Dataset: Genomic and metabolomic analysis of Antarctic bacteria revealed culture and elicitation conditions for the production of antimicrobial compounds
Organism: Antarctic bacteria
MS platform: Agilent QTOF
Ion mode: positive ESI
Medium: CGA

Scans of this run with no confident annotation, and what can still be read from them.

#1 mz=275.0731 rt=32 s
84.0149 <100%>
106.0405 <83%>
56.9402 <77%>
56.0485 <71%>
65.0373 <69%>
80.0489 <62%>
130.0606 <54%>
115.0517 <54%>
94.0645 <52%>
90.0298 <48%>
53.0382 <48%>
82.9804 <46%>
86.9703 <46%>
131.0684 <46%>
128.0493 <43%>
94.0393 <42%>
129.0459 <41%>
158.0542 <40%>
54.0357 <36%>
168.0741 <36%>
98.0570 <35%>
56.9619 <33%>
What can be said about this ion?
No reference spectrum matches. No confident formula. Fragments with one fitting formula: 56.0485 C3H6N+.

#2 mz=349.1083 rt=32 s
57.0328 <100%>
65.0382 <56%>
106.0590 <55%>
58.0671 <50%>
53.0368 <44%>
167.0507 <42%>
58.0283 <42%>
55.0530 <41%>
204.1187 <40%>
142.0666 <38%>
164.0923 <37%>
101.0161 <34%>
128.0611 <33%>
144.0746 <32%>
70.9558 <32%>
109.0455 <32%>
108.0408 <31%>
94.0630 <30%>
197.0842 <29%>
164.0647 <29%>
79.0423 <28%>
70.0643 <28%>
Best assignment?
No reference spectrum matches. No confident formula. Fragments with one fitting formula: 144.0746 C5H10N3O2+, 70.0643 C4H8N+, 58.0283 C2H4NO+, 57.0328 C3H5O+, 55.0530 C4H7+.

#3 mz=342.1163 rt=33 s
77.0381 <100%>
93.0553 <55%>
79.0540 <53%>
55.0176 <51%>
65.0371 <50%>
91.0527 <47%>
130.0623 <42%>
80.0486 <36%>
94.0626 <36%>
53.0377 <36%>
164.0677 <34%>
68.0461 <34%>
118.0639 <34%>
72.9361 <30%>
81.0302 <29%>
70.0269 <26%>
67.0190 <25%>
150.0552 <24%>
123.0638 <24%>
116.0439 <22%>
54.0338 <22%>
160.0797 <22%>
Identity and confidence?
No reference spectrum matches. No confident formula. Fragments with one fitting formula: 70.0269 C3H4NO+, 67.0190 C4H3O+, 55.0176 C3H3O+, 54.0338 C3H4N+.
